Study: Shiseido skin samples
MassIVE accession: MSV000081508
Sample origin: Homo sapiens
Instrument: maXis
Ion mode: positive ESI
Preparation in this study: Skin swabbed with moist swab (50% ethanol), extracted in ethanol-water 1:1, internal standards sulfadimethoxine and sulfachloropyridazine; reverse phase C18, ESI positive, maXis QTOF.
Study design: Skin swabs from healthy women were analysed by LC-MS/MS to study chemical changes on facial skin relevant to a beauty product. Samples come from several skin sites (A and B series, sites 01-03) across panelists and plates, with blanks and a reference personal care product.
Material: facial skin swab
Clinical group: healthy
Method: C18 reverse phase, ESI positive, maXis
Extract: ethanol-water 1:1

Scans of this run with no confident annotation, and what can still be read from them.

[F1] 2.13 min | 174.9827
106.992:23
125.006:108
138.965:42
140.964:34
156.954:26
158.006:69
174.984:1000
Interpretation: Likely inorganic or metal-containing ion. This scan alone may not settle the call. Estimated probability 0.78.

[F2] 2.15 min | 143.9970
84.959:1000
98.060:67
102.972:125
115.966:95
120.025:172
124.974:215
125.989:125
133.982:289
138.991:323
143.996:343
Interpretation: Likely inorganic or metal-containing ion. Estimated probability 0.80.

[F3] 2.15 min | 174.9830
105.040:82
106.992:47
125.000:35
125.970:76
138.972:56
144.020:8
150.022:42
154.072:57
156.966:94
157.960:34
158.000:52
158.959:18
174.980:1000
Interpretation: Likely inorganic or metal-containing ion. This scan alone may not settle the call. Estimated probability 0.78.

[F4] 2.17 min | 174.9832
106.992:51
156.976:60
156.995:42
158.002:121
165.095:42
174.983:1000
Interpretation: Likely inorganic or metal-containing ion. This scan alone may not settle the call. Estimated probability 0.78.

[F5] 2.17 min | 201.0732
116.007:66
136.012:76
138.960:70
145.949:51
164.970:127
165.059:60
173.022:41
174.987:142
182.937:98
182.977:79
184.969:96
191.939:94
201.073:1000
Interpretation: Likely inorganic or metal-containing ion. This scan alone may not settle the call. Estimated probability 0.77.

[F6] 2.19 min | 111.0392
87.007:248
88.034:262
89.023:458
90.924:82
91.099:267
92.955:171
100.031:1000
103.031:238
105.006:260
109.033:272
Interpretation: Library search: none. No confident formula.

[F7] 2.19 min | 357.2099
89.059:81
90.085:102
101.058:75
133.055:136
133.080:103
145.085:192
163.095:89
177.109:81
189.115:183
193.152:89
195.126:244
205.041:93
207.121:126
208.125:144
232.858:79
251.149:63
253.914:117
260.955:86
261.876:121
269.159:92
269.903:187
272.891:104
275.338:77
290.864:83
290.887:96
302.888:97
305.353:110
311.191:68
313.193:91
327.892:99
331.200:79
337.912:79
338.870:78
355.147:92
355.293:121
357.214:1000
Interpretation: Tentative composition C15H33O9+. This scan alone may not settle the call. Much of the strong signal is not assigned to this ion.

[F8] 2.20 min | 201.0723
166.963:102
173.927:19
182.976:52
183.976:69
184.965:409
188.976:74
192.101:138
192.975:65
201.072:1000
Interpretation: Likely inorganic or metal-containing ion. This scan alone may not settle the call. Estimated probability 0.75.
